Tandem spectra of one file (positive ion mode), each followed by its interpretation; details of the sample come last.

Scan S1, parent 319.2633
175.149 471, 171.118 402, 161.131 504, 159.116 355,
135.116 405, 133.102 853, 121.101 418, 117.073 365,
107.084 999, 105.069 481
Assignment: Tentatively the lipid FA 20:4 methyl ester (C21H34O2, [M+H]+). Estimated probability 0.54. Retention 8.8 min.
Fragment ions: 105.069: C8H9+; 107.084: C8H11+; 121.101: C9H13+; 133.102: C10H13+; 135.116: C10H15+; 159.116: C12H15+; 161.131: C12H17+; 171.118: C13H15+; 175.149: C13H19+

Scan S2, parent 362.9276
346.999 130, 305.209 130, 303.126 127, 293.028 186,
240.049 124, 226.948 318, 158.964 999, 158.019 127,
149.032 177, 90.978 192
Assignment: Reads as inorganic or metal-containing ion. This scan alone may not settle the call. Estimated probability 0.52. Retention 9.1 min.

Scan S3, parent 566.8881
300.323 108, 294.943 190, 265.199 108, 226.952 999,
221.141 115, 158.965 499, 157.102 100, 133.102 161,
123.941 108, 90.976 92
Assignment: Reads as inorganic or metal-containing ion. This scan alone may not settle the call. Estimated probability 0.70. Retention 9.1 min.

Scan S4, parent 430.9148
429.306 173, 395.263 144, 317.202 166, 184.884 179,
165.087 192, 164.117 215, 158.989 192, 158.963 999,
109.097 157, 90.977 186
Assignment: Reads as inorganic or metal-containing ion. This scan alone may not settle the call. Estimated probability 0.77. Retention 9.2 min.

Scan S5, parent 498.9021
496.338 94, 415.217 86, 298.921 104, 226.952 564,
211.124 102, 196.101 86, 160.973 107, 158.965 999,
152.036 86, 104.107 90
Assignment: Reads as inorganic or metal-containing ion. This scan alone may not settle the call. Estimated probability 0.78. Retention 9.3 min.

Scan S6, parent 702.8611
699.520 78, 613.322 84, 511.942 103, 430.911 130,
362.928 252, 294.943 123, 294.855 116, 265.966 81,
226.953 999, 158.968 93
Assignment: Reads as salt cluster ion (C7H14O21P2Na9+). This scan alone may not settle the call. Estimated probability 0.78. Retention 9.3 min.

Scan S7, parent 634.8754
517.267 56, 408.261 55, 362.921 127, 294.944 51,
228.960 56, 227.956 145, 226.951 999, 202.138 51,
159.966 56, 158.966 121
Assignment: Reads as inorganic or metal-containing ion. This scan alone may not settle the call. Estimated probability 0.77. Retention 9.4 min.

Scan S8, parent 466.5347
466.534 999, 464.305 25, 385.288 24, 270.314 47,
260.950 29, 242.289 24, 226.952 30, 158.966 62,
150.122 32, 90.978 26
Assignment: Tentative composition C32H68N+. Retention 9.6 min.

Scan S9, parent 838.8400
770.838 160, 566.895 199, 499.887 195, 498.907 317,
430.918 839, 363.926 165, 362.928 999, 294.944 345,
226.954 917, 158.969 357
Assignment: Reads as salt cluster ion (C12H12O24Na13+). This scan alone may not settle the call. Estimated probability 0.68. Retention 9.8 min.

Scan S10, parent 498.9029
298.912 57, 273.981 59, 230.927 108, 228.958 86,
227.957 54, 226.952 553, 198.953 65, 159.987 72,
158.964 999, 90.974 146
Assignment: Reads as inorganic or metal-containing ion. Estimated probability 0.80. Retention 9.8 min.

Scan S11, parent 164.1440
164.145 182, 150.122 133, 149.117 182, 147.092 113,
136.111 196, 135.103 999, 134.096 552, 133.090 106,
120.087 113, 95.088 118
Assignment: C11H18N+; most likely C11H17N as [M+H]+. No structure assigned. This scan alone may not settle the call. Estimated probability 0.86. Retention 9.9 min.
Fragment ions: 134.096: C9H12N+; 136.111: C9H14N+; 164.145: precursor

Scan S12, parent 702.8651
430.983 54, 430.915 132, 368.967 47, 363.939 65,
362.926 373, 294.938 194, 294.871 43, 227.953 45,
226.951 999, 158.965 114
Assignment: Reads as salt cluster ion (C7H14O21P2Na9+). This scan alone may not settle the call. Estimated probability 0.62. Retention 9.9 min.

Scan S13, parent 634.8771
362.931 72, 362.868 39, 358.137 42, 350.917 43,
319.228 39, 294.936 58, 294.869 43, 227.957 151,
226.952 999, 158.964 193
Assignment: Reads as inorganic or metal-containing ion. Estimated probability 0.80. Retention 9.9 min.

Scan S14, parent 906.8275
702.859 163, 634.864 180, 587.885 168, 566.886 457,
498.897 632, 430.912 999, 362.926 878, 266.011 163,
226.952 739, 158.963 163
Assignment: Reads as salt cluster ion (C13H13O26Na14+). This scan alone may not settle the call. Estimated probability 0.88. Retention 10.0 min.

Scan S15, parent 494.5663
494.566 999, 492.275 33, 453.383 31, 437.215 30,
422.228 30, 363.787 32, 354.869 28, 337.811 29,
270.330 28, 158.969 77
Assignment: Tentative composition C34H72N+. This scan alone may not settle the call. Retention 10.3 min.

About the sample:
Organism listed for the study: Scleractinia
Acquired on: maXis
Study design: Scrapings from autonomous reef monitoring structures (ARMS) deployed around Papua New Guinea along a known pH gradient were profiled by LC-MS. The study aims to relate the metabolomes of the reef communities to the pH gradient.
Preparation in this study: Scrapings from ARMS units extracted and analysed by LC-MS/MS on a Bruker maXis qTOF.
This injection: method: maXis qTOF LC-MS; setting: coral reef with pH gradient, Papua New Guinea; material: ARMS unit scrapings
Title: Papua New Guinea pH gradient ARMS
